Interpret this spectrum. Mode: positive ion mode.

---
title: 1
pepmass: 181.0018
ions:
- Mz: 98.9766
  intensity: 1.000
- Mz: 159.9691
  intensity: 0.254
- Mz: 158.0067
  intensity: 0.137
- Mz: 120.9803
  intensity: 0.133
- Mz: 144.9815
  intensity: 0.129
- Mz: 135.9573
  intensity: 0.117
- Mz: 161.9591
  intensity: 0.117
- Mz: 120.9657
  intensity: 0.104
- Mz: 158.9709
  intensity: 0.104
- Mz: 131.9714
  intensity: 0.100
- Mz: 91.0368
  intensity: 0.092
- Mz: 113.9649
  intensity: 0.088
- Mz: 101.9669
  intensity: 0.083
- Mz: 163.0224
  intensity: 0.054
Precursor loses 2 H2O to 144.9815, C2H4O2 to 120.9803. Formula: undetermined. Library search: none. Retention time: 0.8 min.

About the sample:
Instrument: maXis
This injection: run type: blank
Project: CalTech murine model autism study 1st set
